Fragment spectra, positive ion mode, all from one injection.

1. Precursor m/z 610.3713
strong (>30%): 184.073 [C5H15NO4P+]
medium (5-30%): 104.106 211.090 313.276 [C22H35N+•] 353.161 485.261 544.351 545.353 607.332 610.368 [C29H57NO10P+ (precursor)]
Interpretation: Likely the lipid PC 21:1;O2 (C29H56NO10P, [M+H]+). (p = 0.72). Retention time: 6.6 min.

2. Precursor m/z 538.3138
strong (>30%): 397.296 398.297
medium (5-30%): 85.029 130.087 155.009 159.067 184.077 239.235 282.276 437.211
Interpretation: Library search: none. Formula: undetermined. Small ions: 159.067 C8H7N4+, 85.029 C4H5O2+. Retention time: 6.7 min.

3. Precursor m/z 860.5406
strong (>30%): 184.073 631.433 677.476 755.425 814.496 [C44H74NNaO9P+] 815.504 [C44H75NNaO9P+•]
medium (5-30%): 146.981 [C2H5NaO4P+] 678.484 756.429 857.584
Interpretation: Tentative composition C46H80NNaO10P+. (p = 0.59). Retention time: 8.9 min.

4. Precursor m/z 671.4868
strong (>30%): 583.396 [C34H56NaO6+] 584.401 671.486 [C39H68NaO7+ (precursor)]
medium (5-30%): 200.953 247.133 [C15H19O3+] 335.224 337.274 [C21H37O3+] 418.268 653.472 654.481 [C39H67NaO6+•]
Interpretation: Tentative composition C39H68NaO7+. Retention time: 9.8 min.

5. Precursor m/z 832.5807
strong (>30%): 146.982 [C2H5NaO4P+] 184.074 226.952 649.516 650.521 773.507 [C43H75NaO8P+] 832.583 [C46H84NNaO8P+ (precursor)]
medium (5-30%): 647.499 774.510 830.566
Interpretation: Tentative composition C46H84NNaO8P+. This scan alone may not settle the call. (p = 0.70). Retention time: 10.3 min.

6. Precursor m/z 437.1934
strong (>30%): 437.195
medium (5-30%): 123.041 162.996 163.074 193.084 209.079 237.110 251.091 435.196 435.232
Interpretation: Tentative composition C24H30NaO6+. Retention time: 10.5 min.

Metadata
Organism: Mus musculus
Mass spectrometer: maXis
Preparation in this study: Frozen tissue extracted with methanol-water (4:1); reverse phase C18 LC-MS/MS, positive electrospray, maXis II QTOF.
This injection: material: liver; extract: methanol-water (4:1); method: C18 reverse phase, ESI positive, maXis II; treatment: gavage of labeled Leu-CA; sex: male; medium: normal chow; latitude and longitude as deposited: 32.88 N, 117.23 W
Project: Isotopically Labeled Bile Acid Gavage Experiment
